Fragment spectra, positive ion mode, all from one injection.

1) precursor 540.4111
227.200:100[C14H27O2+] 228.204:16 59.050:14[C3H7O+] 103.076:9[C5H11O2+]
Call: Tentatively CCCCCCCCCCCC(=O)OCCOCCOCCOCCOCCOCCOCCOC or a related isomer (C27H54O9, [M+NH4]+). tR 26.5 min.
Structure candidates for C27H54O9 [M+NH4]+, most likely first: 41% CCCCCCCCCCCC(=O)OCCOCCOCCOCCOCCOCCOCCOC; 59% not listed

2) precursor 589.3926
589.392:100[precursor] 89.060:77[C4H9O2+] 59.050:47[C3H7O+] 113.060:43[C6H9O2+] 125.000:38 227.201:25[C14H27O2+] 228.204:25 133.086:21 87.045:20[C4H7O2+] 71.086:18[C5H11+] 57.071:16[C4H9+] 105.034:14[C7H5O+] 229.207:13 73.029:13[C3H5O2+] 157.086:11[C8H13O3+] 85.102:11[C6H13+] 169.026:11 103.076:9[C5H11O2+]
Call: Tentatively CCCCCCCCCCCC(=O)OCCOCCOCCOCCOCCOCCOCCOCCOC or a related isomer (C29H58O10, [M+Na]+). Another ion of the same compound would help confirm this. tR 26.5 min.

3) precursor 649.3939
59.050:100[C3H7O+] 89.060:90[C4H9O2+] 113.060:74[C6H9O2+] 105.034:38[C7H5O+] 87.045:37[C4H7O2+] 133.086:28 73.029:19[C3H5O2+] 149.023:16 57.034:15[C3H5O+] 244.263:14 173.060:14 117.091:13[C6H13O2+] 101.060:13[C5H9O2+] 81.071:10[C6H9+] 175.076:10[C11H11O2+] 57.071:10[C4H9+] 115.076:9[C6H11O2+] 69.034:9[C4H5O+]
Call: Tentatively CCCCCCCCCCCC(=O)OCCOCCOCCOCCOCCOCCOCCOCCOCCOC or a related isomer (C31H62O11, [M+K]+). Another ion of the same compound would help confirm this. tR 26.6 min.

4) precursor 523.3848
227.200:100[C14H27O2+] 228.204:17 59.050:12[C3H7O+] 89.060:6[C4H9O2+] 103.076:6[C5H11O2+] 445.314:5[C24H45O7+ (loss of C3H10O2)] 125.000:3
Call: Tentatively CCCCCCCCCCCC(=O)OCCOCCOCCOCCOCCOCCOCCOC or a related isomer (C27H54O9, [M+H]+). tR 26.6 min.
Structure candidates for C27H54O9 [M+H]+, most likely first: 39% CCCCCCCCCCCC(=O)OCCOCCOCCOCCOCCOCCOCCOC; 61% not listed

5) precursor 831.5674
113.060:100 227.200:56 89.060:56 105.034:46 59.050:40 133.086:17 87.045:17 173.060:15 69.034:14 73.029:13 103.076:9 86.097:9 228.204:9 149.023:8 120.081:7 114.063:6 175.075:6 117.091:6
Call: Fragments with one fitting formula: 89.060 C4H9O2+, 87.045 C4H7O2+, 86.097 C5H12N+, 73.029 C3H5O2+, 59.050 C3H7O+. Often a marker: 89.060 (polyethylene glycol unit); isomers are possible. Formula: undetermined. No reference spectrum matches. tR 26.6 min.

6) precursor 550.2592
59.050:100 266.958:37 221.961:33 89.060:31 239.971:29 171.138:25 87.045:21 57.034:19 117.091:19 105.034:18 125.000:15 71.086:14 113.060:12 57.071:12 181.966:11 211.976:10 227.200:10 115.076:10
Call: Fragments with one fitting formula: 89.060 C4H9O2+, 87.045 C4H7O2+, 71.086 C5H11+, 59.050 C3H7O+, 57.071 C4H9+, 57.034 C3H5O+. Often a marker: 89.060 (polyethylene glycol unit); isomers are possible. Formula: undetermined. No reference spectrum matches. tR 26.6 min.

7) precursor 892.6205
227.200:100[C14H27O2+] 113.060:88[C6H9O2+] 89.060:48[C4H9O2+] 105.034:36[C7H5O+] 103.076:19[C5H11O2+] 133.086:15 228.204:15 87.045:12[C4H7O2+] 173.060:12 73.029:12[C3H5O2+] 69.034:10[C4H5O+] 114.063:6 175.076:5[C11H11O2+] 169.101:4 95.086:4 167.070:3 81.070:3 95.050:3
Call: Tentatively CCCCCCCCCCCC(=O)OCCOCCOCCOCCOCCOCCOCCOCCOCCOCCOCCOCCOCCOCCOCCOC or a related isomer (C43H86O17, [M+NH4]+). tR 26.6 min.
Structure candidates for C43H86O17 [M+NH4]+, most likely first: 58% CCCCCCCCCCCC(=O)OCCOCCOCCOCCOCCOCCOCCOCCOCCOCCOCCOCCOCCOCCOCCOC; 42% not listed

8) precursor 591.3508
89.060:100[C4H9O2+] 589.392:92 125.000:64[C2H6O4P+] 59.050:54[C3H7O+] 113.060:41[C6H9O2+] 133.086:26 91.058:26 87.045:25[C4H7O2+] 71.086:24[C5H11+] 57.071:21[C4H9+] 285.009:21 105.034:21[C7H5O+] 85.102:18[C6H13+] 73.048:17 73.029:16[C3H5O2+] 169.026:15[C4H10O5P+] 157.086:14[C8H13O3+] 299.062:10
Call: Ion formula probably C26H56O12P+. tR 26.6 min.
Structure candidates for C26H55O12P [M+H]+, most likely first: 17% CCCCCCCCCCOCCOCCOCCOCCOCCOCCOCCOCCOP(=O)(O)O (in silico); 83% not listed

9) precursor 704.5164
89.060:100[C4H9O2+] 227.200:77[C14H27O2+] 133.086:24 85.102:20[C6H13+] 71.086:19[C5H11+] 57.071:17[C4H9+] 228.204:17 113.060:14[C6H9O2+] 87.045:14[C4H7O2+] 59.050:12[C3H7O+] 316.321:11[C19H42NO2+] 73.065:8[C4H9O+] 105.034:7[C7H5O+] 73.029:5[C3H5O2+] 117.091:5[C6H13O2+] 90.064:5 83.086:3
Call: Tentatively CCCCCCCCCCOCCOCCOCCOCCOCCOCCOCCOCCOCCOCCOCCOCCO or a related isomer (C34H70O13, [M+NH4]+). tR 26.6 min.
Structure candidates for C34H70O13 [M+NH4]+, most likely first: 52% CCCCCCCCCCOCCOCCOCCOCCOCCOCCOCCOCCOCCOCCOCCOCCO; 48% not listed

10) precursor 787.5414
227.200:100[C14H27O2+] 113.060:58[C6H9O2+] 89.060:38[C4H9O2+] 59.050:37[C3H7O+] 105.034:25[C7H5O+] 228.204:16 103.076:16[C5H11O2+] 87.045:12[C4H7O2+] 133.086:11 73.029:8[C3H5O2+] 173.060:8 69.034:7[C4H5O+] 57.071:4[C4H9+] 95.086:4[C7H11+] 101.060:4 114.063:4 81.071:4 149.023:4
Call: Tentatively CCCCCCCCCCCC(=O)OCCOCCOCCOCCOCCOCCOCCOCCOCCOCCOCCOCCOCCOC or a related isomer (C39H78O15, [M+H]+). tR 26.6 min.
Structure candidates for C39H78O15 [M+H]+, most likely first: 50% CCCCCCCCCCCC(=O)OCCOCCOCCOCCOCCOCCOCCOCCOCCOCCOCCOCCOCCOC; 50% not listed

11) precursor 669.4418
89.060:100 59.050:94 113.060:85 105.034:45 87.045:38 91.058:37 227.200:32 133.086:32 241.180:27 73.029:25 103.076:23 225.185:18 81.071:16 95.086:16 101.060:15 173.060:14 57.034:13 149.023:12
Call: Fragments with one fitting formula: 89.060 C4H9O2+, 87.045 C4H7O2+, 81.071 C6H9+, 73.029 C3H5O2+, 59.050 C3H7O+, 57.034 C3H5O+. Often a marker: 89.060 (polyethylene glycol unit); isomers are possible. Candidate ion formulas, none certain: C33H65O13+ (score 0.10, explains 94%). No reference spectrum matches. tR 26.6 min.

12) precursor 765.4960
113.060:100[C6H9O2+] 89.060:78[C4H9O2+] 59.050:46[C3H7O+] 105.034:46[C7H5O+] 765.496:33[precursor] 227.200:30[C14H27O2+] 87.045:25[C4H7O2+] 133.086:25 73.029:18[C3H5O2+] 228.204:14 173.060:14 69.034:13[C4H5O+] 244.263:11 149.023:9 103.076:8[C5H11O2+] 101.060:8[C5H9O2+] 81.070:7[C6H9+] 175.075:6
Call: Tentatively CCCCCCCCCCCC(=O)OCCOCCOCCOCCOCCOCCOCCOCCOCCOCCOCCOCCOC or a related isomer (C37H74O14, [M+Na]+). Likely class: Fatty Acyls. Another ion of the same compound would help confirm this. tR 26.6 min.

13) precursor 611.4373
227.200:100[C14H27O2+] 59.050:16[C3H7O+] 228.204:16 103.076:11[C5H11O2+] 89.060:5[C4H9O2+]
Call: [M+H]+ of C31H62O11; probably CCCCCCCCCCCC(=O)OCCOCCOCCOCCOCCOCCOCCOCCOCCOC or a near isomer. tR 26.7 min.
Structure candidates for C31H62O11 [M+H]+, most likely first: 71% CCCCCCCCCCCC(=O)OCCOCCOCCOCCOCCOCCOCCOCCOCCOC; 29% not listed

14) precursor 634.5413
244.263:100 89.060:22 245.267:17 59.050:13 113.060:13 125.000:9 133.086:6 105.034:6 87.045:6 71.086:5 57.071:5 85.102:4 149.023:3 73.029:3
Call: Fragments with one fitting formula: 89.060 C4H9O2+, 87.045 C4H7O2+, 71.086 C5H11+, 59.050 C3H7O+. Often a marker: 89.060 (polyethylene glycol unit); isomers are possible. Formula: undetermined. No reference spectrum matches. tR 26.7 min.

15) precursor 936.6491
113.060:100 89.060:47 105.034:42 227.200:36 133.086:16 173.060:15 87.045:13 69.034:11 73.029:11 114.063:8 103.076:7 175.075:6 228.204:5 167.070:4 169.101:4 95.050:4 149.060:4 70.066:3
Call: Fragments with one fitting formula: 89.060 C4H9O2+, 87.045 C4H7O2+, 73.029 C3H5O2+. Often a marker: 89.060 (polyethylene glycol unit); isomers are possible. Formula: undetermined. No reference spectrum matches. tR 26.7 min.

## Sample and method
Sample origin: Theonella swinhoei
Instrument: Q Exactive
Strain: yellow chemotype
Title: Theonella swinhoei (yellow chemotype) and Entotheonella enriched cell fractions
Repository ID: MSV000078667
